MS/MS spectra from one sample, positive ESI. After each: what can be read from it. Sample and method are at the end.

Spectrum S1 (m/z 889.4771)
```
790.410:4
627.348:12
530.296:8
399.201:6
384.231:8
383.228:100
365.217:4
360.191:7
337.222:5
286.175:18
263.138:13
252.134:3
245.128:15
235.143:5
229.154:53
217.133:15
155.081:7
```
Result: Tentatively CCC(C)C(NC(=O)C1CCCN1C(=O)CNC(=O)C1CCCN1C(=O)C(Cc1ccccc1)NC(=O)C1CCCN1C(=O)C(Cc1ccc(O)cc1)NC(=O)C(N)C(C)C)C(=O)O or a related isomer (C46H64N8O10, [M+H]+). Class: Carboxylic acids and derivatives. Estimated probability 0.51. Eluted at 493 s.
Chance of each structure for C46H64N8O10 [M+H]+: CCC(C)C(NC(=O)C1CCCN1C(=O)CNC(=O)C1CCCN1C(=O)C(Cc1ccccc1)NC(=O)C1CCCN1C(=O)C(Cc1ccc(O)cc1)NC(=O)C(N)C(C)C)C(=O)O: 30% | something else: 70%
Assigned peaks: 790.410: C41H56N7O9+ (C5H9NO lost) | 627.348: C32H47N6O7+ | 399.201: C21H27N4O4+ | 383.228: C18H31N4O5+ | 360.191: C19H26N3O4+ | 337.222: C17H29N4O3+ | 286.175: C13H24N3O4+ | 263.138: C14H19N2O3+ | 245.128: C14H17N2O2+ | 235.143: C13H19N2O2+ | 229.154: C11H21N2O3+ | 217.133: C13H17N2O+ | 155.081: C7H11N2O2+

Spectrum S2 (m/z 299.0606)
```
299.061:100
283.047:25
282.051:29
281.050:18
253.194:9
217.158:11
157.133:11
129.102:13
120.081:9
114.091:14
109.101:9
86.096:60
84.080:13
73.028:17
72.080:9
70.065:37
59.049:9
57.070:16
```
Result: Mass differences fit H2O to 281.050. Small ions: 86.096 C5H12N+, 84.080 C5H10N+, 73.028 C3H5O2+, 72.080 C4H10N+, 70.065 C4H8N+, 59.049 C3H7O+, 57.070 C4H9+. Possible markers: 86.096 (leucine or isoleucine immonium), 84.080 (lysine or pipecolate immonium), 70.065 (proline immonium). Eluted at 491 s.

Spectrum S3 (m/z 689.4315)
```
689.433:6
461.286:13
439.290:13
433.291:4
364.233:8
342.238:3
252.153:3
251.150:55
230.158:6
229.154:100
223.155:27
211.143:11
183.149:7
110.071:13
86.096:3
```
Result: Tentatively CC(C)CC(NC(=O)C1CCCN1C(=O)C(CC(C)C)NC(=O)C1CCCN1C(=O)C(CC(C)C)NC(=O)C(N)Cc1cnc[nH]1)C(=O)O or a related isomer (C34H56N8O7, [M+H]+). Estimated probability 0.51. Eluted at 493 s.
Chance of each structure for C34H56N8O7 [M+H]+: CC(C)CC(NC(=O)C1CCCN1C(=O)C(CC(C)C)NC(=O)C1CCCN1C(=O)C(CC(C)C)NC(=O)C(N)Cc1cnc[nH]1)C(=O)O: 31% | CC(C)CC(N)C(=O)NC(Cc1cnc[nH]1)C(=O)NC(CC(C)C)C(=O)N1CCCC1C(=O)NC(CC(C)C)C(=O)N1CCCC1C(=O)O: 4% | something else: 65%
Assigned peaks: 689.433: C34H57N8O7+ (precursor) | 461.286: C23H37N6O4+ | 433.291: C22H37N6O3+ | 364.233: C18H30N5O3+ | 251.150: C12H19N4O2+ | 229.154: C11H21N2O3+ | 223.155: C11H19N4O+ | 211.143: C11H19N2O2+ | 183.149: C10H19N2O+ | 110.071: C5H8N3+

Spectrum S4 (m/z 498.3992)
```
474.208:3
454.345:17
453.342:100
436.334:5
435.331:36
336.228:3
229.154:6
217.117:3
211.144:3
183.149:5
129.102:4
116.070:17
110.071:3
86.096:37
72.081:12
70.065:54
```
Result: Mass differences fit C2H7N to 453.342. Small ions: 116.070 C5H10NO2+, 86.096 C5H12N+, 72.081 C4H10N+, 70.065 C4H8N+. Possible markers: 86.096 (leucine or isoleucine immonium), 70.065 (proline immonium). Eluted at 491 s.

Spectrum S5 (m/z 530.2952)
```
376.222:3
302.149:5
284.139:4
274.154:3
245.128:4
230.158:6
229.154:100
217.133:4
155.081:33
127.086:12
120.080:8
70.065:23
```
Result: Tentatively CCC(C)C(NC(=O)C1CCCN1C(=O)C(Cc1ccccc1)NC(=O)C1CCCN1C(=O)CN)C(=O)O or a related isomer (C27H39N5O6, [M+H]+). Class: Polypeptides. Estimated probability 0.53. Eluted at 498 s.
Chance of each structure for C27H39N5O6 [M+H]+: CCC(C)C(NC(=O)C1CCCN1C(=O)C(Cc1ccccc1)NC(=O)C1CCCN1C(=O)CN)C(=O)O: 32% | CC(C)CC(NC(=O)C1CCCN1C(=O)C(Cc1ccccc1)NC(=O)C1CCCN1C(=O)CN)C(=O)O: 21% | something else: 47%
Assigned peaks: 302.149: C16H20N3O3+ | 229.154: C11H21N2O3+ | 217.133: C13H17N2O+ | 155.081: C7H11N2O2+ | 127.086: C6H11N2O+ | 120.080: C8H10N+ | 70.065: C4H8N+

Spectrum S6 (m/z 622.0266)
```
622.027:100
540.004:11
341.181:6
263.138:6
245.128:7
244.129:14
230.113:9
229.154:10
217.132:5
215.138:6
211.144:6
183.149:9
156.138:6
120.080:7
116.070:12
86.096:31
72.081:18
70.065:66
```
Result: Small ions: 156.138 C9H18NO+, 120.080 C8H10N+, 116.070 C5H10NO2+, 86.096 C5H12N+, 72.081 C4H10N+, 70.065 C4H8N+. Possible markers: 86.096 (leucine or isoleucine immonium), 70.065 (proline immonium). Eluted at 491 s.

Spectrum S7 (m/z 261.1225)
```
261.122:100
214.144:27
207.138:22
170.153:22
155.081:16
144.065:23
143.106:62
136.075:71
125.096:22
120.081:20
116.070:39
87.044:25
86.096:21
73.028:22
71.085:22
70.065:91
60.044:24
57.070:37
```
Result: Tentatively cyclo(tyrosyl-prolyl), O=C1NC(Cc2ccc(O)cc2)C(=O)N2CCCC12 or a related isomer (C14H16N2O3, [M+H]+). Class: Carboxylic acids and derivatives. Estimated probability 0.56. Eluted at 491 s.
Chance of each structure for C14H16N2O3 [M+H]+: cyclo(tyrosyl-prolyl), O=C1NC(Cc2ccc(O)cc2)C(=O)N2CCCC12: 56% | something else: 44%
Assigned peaks: 261.122: C14H17N2O3+ (precursor) | 155.081: C7H11N2O2+ | 144.065: C6H10NO3+ | 136.075: C8H10NO+ | 125.096: C8H13O+ | 120.081: C8H10N+ | 116.070: C5H10NO2+ | 87.044: C4H7O2+ | 86.096: C5H12N+ | 73.028: C3H5O2+ | 71.085: C5H11+ | 70.065: C4H8N+ | 60.044: C2H6NO+ | 57.070: C4H9+

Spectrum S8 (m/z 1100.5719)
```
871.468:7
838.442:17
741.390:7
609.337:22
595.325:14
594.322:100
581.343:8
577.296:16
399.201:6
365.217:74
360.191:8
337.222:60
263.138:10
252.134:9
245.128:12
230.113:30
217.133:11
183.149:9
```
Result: Composition C55H78N11O13+; not identified further. Class: Carboxylic acids and derivatives. Estimated probability 0.98. Eluted at 492 s.
Assigned peaks: 365.217: C18H29N4O4+ | 360.191: C19H26N3O4+ | 337.222: C17H29N4O3+ | 263.138: C14H19N2O3+ | 252.134: C12H18N3O3+ | 245.128: C14H17N2O2+ | 230.113: C9H16N3O4+ | 217.133: C13H17N2O+ | 183.149: C10H19N2O+

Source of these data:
Species: Archangium primigenium
Mass spectrometer: Orbitrap Fusion
Method: Orbitrap Fusion
Data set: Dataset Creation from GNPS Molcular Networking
Tags: Archangium
Accession: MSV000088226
